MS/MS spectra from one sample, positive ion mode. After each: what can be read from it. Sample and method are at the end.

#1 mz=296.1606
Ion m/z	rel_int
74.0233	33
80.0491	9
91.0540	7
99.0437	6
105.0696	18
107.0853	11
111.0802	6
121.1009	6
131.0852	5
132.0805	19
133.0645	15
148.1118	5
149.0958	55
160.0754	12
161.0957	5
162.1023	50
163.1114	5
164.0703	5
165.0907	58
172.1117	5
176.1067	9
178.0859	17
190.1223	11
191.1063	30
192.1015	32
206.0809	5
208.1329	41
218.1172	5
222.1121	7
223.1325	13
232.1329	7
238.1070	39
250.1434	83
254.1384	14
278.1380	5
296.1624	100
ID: Best ion formula, uncertain: C14H22N3O4+. (p = 0.52). Eluted at 181 s.
Peak assignments: 296.1624 C14H22N3O4+ precursor | 254.1384 C13H20NO4+ | 238.1070 C12H16NO4+ | 223.1325 C13H19O3+ | 222.1121 C12H16NO3+ | 218.1172 C13H16NO2+ | 208.1329 C12H18NO2+ | 206.0809 C11H12NO3+ | 192.1015 C11H14NO2+ | 191.1063 C12H15O2+ | 190.1223 C12H16NO+ | 178.0859 C10H12NO2+ | 176.1067 C11H14NO+ | 172.1117 C12H14N+ | 165.0907 C10H13O2+ | 164.0703 C9H10NO2+ | 163.1114 C11H15O+ | 162.1023 C9H12N3+ | 161.0957 C11H13O+ | 160.0754 C10H10NO+ | 149.0958 C10H13O+ | 148.1118 C10H14N+ | 133.0645 C9H9O+ | 132.0805 C9H10N+ | 131.0852 C10H11+ | 121.1009 C9H13+ | 111.0802 C7H11O+ | 107.0853 C8H11+ | 105.0696 C8H9+ | 99.0437 C5H7O2+ | 91.0540 C7H7+ | 80.0491 C5H6N+ | 74.0233 C2H4NO2+

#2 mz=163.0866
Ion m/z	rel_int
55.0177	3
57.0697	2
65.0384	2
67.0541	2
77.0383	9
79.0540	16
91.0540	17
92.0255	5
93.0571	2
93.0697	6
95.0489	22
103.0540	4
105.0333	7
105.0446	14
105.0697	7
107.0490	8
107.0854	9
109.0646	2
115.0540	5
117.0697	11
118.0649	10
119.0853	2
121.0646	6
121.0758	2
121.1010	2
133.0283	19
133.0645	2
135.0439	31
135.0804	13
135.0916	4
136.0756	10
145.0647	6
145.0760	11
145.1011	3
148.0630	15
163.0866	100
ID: Ion C9H11N2O+, likely [M+H]+ of C9H10N2O; structure open. (p = 0.90). Eluted at 183 s.
Peak assignments: 163.0866 C9H11N2O+ precursor | 148.0630 C8H8N2O+• | 145.0760 C9H9N2+ | 136.0756 C8H10NO+ | 135.0916 C8H11N2+ | 121.0758 C7H9N2+ | 121.0646 C8H9O+ | 118.0649 C8H8N+ | 109.0646 C7H9O+ | 107.0854 C8H11+ | 107.0490 C7H7O+ | 105.0697 C8H9+ | 105.0446 C6H5N2+ | 105.0333 C7H5O+ | 103.0540 C8H7+ | 95.0489 C6H7O+ | 93.0697 C7H9+ | 92.0255 C6H4O+• | 91.0540 C7H7+ | 79.0540 C6H7+ | 77.0383 C6H5+ | 67.0541 C5H7+ | 65.0384 C5H5+ | 55.0177 C3H3O+

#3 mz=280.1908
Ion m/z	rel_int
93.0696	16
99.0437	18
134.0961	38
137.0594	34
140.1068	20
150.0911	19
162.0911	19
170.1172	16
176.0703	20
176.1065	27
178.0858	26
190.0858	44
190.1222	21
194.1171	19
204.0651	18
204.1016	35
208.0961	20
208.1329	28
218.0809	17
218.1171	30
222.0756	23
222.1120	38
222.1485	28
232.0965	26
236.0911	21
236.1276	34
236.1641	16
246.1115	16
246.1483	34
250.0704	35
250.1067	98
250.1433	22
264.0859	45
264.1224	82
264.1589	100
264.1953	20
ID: Best ion formula, uncertain: C16H26NO3+. (p = 0.89). Eluted at 183 s.
Peak assignments: 264.1589 C15H22NO3+ | 250.1433 C14H20NO3+ | 246.1483 C15H20NO2+ | 236.1641 C14H22NO2+ | 236.1276 C13H18NO3+ | 222.1485 C13H20NO2+ | 222.1120 C12H16NO3+ | 218.1171 C13H16NO2+ | 208.1329 C12H18NO2+ | 208.0961 C11H14NO3+ | 194.1171 C11H16NO2+ | 190.1222 C12H16NO+ | 178.0858 C10H12NO2+ | 176.1065 C11H14NO+ | 170.1172 C9H16NO2+ | 162.0911 C10H12NO+ | 150.0911 C9H12NO+ | 140.1068 C8H14NO+ | 137.0594 C8H9O2+ | 134.0961 C9H12N+ | 99.0437 C5H7O2+ | 93.0696 C7H9+

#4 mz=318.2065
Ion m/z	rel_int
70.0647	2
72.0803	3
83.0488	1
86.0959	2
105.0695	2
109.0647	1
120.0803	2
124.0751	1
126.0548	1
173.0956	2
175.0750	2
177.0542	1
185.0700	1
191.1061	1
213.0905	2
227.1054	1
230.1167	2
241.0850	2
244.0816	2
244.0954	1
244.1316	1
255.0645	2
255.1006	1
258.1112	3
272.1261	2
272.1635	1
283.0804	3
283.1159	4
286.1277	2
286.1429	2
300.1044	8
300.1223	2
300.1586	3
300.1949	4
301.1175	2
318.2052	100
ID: Best ion formula, uncertain: C19H28NO3+. This scan alone may not settle the call. Eluted at 184 s.

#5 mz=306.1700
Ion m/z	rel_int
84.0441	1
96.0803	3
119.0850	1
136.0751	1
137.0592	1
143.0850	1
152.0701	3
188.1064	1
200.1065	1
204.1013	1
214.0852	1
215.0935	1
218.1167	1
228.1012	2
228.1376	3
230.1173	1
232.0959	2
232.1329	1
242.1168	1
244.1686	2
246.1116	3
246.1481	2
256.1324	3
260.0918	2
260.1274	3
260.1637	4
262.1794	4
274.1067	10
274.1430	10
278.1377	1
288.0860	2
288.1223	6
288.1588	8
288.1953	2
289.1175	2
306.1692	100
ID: The ion is C17H24NO4+. (p = 0.99). Eluted at 184 s.
Peak assignments: 306.1692 C17H24NO4+ precursor | 288.1588 C17H22NO3+ | 278.1377 C15H20NO4+ | 274.1430 C16H20NO3+ | 262.1794 C16H24NO2+ | 260.1637 C16H22NO2+ | 260.1274 C15H18NO3+ | 256.1324 C16H18NO2+ | 246.1481 C15H20NO2+ | 246.1116 C14H16NO3+ | 244.1686 C16H22NO+ | 242.1168 C15H16NO2+ | 232.1329 C14H18NO2+ | 232.0959 C13H14NO3+ | 230.1173 C14H16NO2+ | 228.1376 C15H18NO+ | 228.1012 C14H14NO2+ | 218.1167 C13H16NO2+ | 215.0935 C13H13NO2+• | 204.1013 C12H14NO2+ | 200.1065 C13H14NO+ | 188.1064 C12H14NO+ | 152.0701 C8H10NO2+ | 143.0850 C11H11+ | 137.0592 C8H9O2+ | 136.0751 C8H10NO+ | 119.0850 C9H11+ | 96.0803 C6H10N+ | 84.0441 C4H6NO+

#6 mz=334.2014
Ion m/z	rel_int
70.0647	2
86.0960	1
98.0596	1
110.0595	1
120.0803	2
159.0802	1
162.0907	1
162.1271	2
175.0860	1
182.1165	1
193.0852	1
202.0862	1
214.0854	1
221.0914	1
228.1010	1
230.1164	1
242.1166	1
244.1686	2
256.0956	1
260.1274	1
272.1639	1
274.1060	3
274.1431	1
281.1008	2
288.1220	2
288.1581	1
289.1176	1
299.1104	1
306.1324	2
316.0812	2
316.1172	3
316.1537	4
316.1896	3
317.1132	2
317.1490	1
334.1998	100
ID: Best ion formula, uncertain: C19H28NO4+. Eluted at 184 s.

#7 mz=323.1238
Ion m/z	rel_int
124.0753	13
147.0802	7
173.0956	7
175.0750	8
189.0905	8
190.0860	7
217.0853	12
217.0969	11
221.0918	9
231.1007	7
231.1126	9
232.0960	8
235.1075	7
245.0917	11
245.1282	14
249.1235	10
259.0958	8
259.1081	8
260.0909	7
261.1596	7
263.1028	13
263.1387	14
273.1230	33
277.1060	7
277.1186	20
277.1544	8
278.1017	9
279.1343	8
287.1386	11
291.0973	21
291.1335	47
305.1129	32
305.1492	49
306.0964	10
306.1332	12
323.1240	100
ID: Best ion formula, uncertain: C15H19N2O6+. (p = 0.76). Eluted at 185 s.
Peak assignments: 323.1240 C15H19N2O6+ precursor | 306.0964 C15H16NO6+ | 305.1129 C15H17N2O5+ | 291.0973 C14H15N2O5+ | 279.1343 C14H19N2O4+ | 278.1017 C14H16NO5+ | 277.1186 C14H17N2O4+ | 263.1028 C13H15N2O4+ | 260.0909 C14H14NO4+ | 259.1081 C14H15N2O3+ | 249.1235 C13H17N2O3+ | 245.1282 C14H17N2O2+ | 245.0917 C13H13N2O3+ | 235.1075 C12H15N2O3+ | 232.0960 C13H14NO3+ | 231.1126 C13H15N2O2+ | 231.1007 C14H15O3+ | 221.0918 C11H13N2O3+ | 217.0969 C12H13N2O2+ | 217.0853 C13H13O3+ | 190.0860 C11H12NO2+ | 189.0905 C12H13O2+ | 175.0750 C11H11O2+ | 173.0956 C12H13O+ | 147.0802 C10H11O+ | 124.0753 C7H10NO+

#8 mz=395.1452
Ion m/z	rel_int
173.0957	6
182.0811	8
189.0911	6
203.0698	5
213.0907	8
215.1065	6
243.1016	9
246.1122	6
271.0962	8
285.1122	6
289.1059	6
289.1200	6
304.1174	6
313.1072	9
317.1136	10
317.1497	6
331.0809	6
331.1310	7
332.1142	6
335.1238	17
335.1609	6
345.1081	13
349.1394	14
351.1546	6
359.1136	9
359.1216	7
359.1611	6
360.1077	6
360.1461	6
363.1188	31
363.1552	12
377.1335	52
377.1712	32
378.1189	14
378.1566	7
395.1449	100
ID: Best ion formula, uncertain: C18H23N2O8+. (p = 0.88). Eluted at 187 s.
Peak assignments: 395.1449 C18H23N2O8+ precursor | 378.1189 C18H20NO8+ | 377.1335 C18H21N2O7+ | 363.1188 C17H19N2O7+ | 360.1077 C18H18NO7+ | 351.1546 C17H23N2O6+ | 349.1394 C17H21N2O6+ | 345.1081 C17H17N2O6+ | 335.1238 C16H19N2O6+ | 331.0809 C17H15O7+ | 317.1497 C17H21N2O4+ | 317.1136 C16H17N2O5+ | 304.1174 C16H18NO5+ | 289.1059 C16H17O5+ | 285.1122 C17H17O4+ | 271.0962 C16H15O4+ | 246.1122 C14H16NO3+ | 243.1016 C15H15O3+ | 215.1065 C14H15O2+ | 213.0907 C14H13O2+ | 203.0698 C12H11O3+ | 189.0911 C12H13O2+ | 182.0811 C9H12NO3+ | 173.0957 C12H13O+

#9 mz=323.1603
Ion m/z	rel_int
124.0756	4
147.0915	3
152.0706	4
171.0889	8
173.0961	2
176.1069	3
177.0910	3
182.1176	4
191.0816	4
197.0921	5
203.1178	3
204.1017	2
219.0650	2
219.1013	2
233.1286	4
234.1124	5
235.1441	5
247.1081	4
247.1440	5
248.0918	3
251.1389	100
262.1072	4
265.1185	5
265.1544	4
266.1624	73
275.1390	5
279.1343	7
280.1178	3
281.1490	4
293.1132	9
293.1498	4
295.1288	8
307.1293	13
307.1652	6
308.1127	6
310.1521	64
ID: Best ion formula, uncertain: C16H23N2O5+. This scan alone may not settle the call. (p = 0.80). Eluted at 187 s.
Peak assignments: 310.1521 C15H22N2O5+• | 307.1293 C15H19N2O5+ | 295.1288 C14H19N2O5+ | 293.1498 C15H21N2O4+ | 293.1132 C14H17N2O5+ | 279.1343 C14H19N2O4+ | 275.1390 C15H19N2O3+ | 266.1624 C14H22N2O3+• | 265.1544 C14H21N2O3+ | 265.1185 C13H17N2O4+ | 251.1389 C13H19N2O3+ | 247.1440 C14H19N2O2+ | 235.1441 C13H19N2O2+ | 234.1124 C13H16NO3+ | 197.0921 C9H13N2O3+ | 124.0756 C7H10NO+

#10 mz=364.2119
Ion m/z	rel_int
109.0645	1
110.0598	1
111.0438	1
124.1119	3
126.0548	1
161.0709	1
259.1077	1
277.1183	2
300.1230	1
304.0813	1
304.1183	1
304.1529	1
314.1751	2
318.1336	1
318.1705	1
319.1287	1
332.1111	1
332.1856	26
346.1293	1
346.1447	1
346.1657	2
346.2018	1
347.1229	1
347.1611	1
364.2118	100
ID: Ion C20H30NO5+, likely [M+H]+ of C20H29NO5; structure open. (p = 0.82). Eluted at 188 s.
Peak assignments: 364.2118 C20H30NO5+ precursor | 346.2018 C20H28NO4+ | 332.1856 C19H26NO4+ | 314.1751 C19H24NO3+ | 124.1119 C8H14N+

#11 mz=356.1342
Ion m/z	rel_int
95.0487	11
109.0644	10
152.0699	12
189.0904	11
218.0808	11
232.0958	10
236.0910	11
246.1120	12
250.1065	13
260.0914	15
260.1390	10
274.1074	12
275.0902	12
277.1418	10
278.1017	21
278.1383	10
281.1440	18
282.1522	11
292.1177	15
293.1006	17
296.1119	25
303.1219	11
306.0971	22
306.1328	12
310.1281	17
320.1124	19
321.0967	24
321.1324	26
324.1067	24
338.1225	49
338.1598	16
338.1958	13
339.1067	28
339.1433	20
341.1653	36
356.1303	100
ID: Ion C16H22NO8+, likely [M+H]+ of C16H21NO8; structure open. (p = 0.75). Eluted at 188 s.
Peak assignments: 356.1303 C16H22NO8+ precursor | 339.1067 C16H19O8+ | 338.1225 C16H20NO7+ | 324.1067 C15H18NO7+ | 321.0967 C16H17O7+ | 320.1124 C16H18NO6+ | 310.1281 C15H20NO6+ | 306.0971 C15H16NO6+ | 296.1119 C14H18NO6+ | 293.1006 C15H17O6+ | 292.1177 C15H18NO5+ | 278.1383 C15H20NO4+ | 278.1017 C14H16NO5+ | 275.0902 C15H15O5+ | 274.1074 C15H16NO4+ | 260.0914 C14H14NO4+ | 250.1065 C13H16NO4+ | 246.1120 C14H16NO3+ | 236.0910 C12H14NO4+ | 232.0958 C13H14NO3+ | 218.0808 C12H12NO3+ | 189.0904 C12H13O2+ | 152.0699 C8H10NO2+ | 109.0644 C7H9O+ | 95.0487 C6H7O+

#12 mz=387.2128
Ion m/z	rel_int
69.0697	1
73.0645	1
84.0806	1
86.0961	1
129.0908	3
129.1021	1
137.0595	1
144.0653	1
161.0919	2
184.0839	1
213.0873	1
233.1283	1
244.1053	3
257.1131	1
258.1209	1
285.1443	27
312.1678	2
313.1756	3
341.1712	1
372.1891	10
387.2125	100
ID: Formula candidates: C18H31N2O7+ (97% of fragment height). The first would be C18H30N2O7 as [M+H]+. Assuming C18H31N2O7+: peaks explained: 313.1756 C15H25N2O5+, 285.1443 C13H21N2O5+, 161.0919 C6H13N2O3+, 144.0653 C6H10NO3+, 137.0595 C8H9O2+, 129.1021 C6H13N2O+, 129.0908 C7H13O2+, 86.0961 C5H12N+. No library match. Eluted at 190 s.

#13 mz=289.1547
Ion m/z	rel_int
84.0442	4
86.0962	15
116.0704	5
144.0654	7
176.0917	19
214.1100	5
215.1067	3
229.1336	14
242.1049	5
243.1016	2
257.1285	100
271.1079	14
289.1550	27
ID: [M+H]+ of C16H20N2O3; best candidate, uncertain: COC(=O)c1ccc(C)cc1C1=NC(C)(C(C)C)C(=O)N1. (p = 0.59). Eluted at 190 s.
Peak assignments: 289.1550 C16H21N2O3+ precursor | 257.1285 C15H17N2O2+ | 229.1336 C14H17N2O+ | 144.0654 C6H10NO3+ | 116.0704 C5H10NO2+ | 86.0962 C5H12N+
Candidates for C16H20N2O3 [M+H]+, with the chance of each: COC(=O)c1ccc(C)cc1C1=NC(C)(C(C)C)C(=O)N1: 0.59 | Imazamethabenz methyl (meta), COC(=O)c1cc(C)ccc1C1=NC(C)(C(C)C)C(=O)N1: 0.16 | Rollipyrrole, C=CC1=C(C)C(=O)NC1(C=C1NC(=O)C(CC)=C1C)OC: 0.06 | CCC1=C(C)C(=O)NC1=Cc1[nH]c(C)c(C(=O)OC)c1C: 0.04 | something else: 0.15

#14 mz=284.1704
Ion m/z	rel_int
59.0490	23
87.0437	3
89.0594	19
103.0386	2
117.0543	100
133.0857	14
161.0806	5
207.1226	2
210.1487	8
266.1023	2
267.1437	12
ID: [M+NH4]+ of C11H22O7; best candidate, uncertain: COC(=O)COCCOCCOCCOCCO. (p = 0.68). Eluted at 191 s.
Peak assignments: 267.1437 C11H23O7+ | 133.0857 C6H13O3+ | 117.0543 C5H9O3+ | 89.0594 C4H9O2+ | 59.0490 C3H7O+
Candidates for C11H22O7 [M+NH4]+, with the chance of each: COC(=O)COCCOCCOCCOCCO: 0.68 | something else: 0.32

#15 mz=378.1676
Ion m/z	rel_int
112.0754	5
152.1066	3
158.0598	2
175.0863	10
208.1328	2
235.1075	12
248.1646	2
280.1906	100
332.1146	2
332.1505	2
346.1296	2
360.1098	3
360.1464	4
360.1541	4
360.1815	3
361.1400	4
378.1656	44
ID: Precursor loses H3PO4 to 280.1906. Small ions: 112.0754 C6H10NO+. Formula candidates: C16H29NO7P+ (55% of fragment height). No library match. Eluted at 192 s.

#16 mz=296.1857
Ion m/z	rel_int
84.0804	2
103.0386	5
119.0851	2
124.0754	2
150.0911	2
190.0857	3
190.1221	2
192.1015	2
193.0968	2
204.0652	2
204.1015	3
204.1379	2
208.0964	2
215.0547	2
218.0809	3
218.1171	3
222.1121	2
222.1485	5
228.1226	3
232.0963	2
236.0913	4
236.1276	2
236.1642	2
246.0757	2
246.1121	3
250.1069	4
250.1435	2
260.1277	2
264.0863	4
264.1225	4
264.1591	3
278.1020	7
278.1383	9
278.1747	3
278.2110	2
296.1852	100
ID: Precursor loses H2O to 278.1747, CH4O to 264.1591, C2H4O2 to 236.1642, C5H8 to 228.1226. Small ions: 150.0911 C9H12NO+, 124.0754 C7H10NO+, 119.0851 C9H11+, 103.0386 C4H7O3+, 84.0804 C5H10N+. Commonly read as 84.0804 (lysine or pipecolate immonium), though other structures fit. No confident formula. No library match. Eluted at 192 s.

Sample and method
MS platform: Orbitrap Fusion Lumos
Study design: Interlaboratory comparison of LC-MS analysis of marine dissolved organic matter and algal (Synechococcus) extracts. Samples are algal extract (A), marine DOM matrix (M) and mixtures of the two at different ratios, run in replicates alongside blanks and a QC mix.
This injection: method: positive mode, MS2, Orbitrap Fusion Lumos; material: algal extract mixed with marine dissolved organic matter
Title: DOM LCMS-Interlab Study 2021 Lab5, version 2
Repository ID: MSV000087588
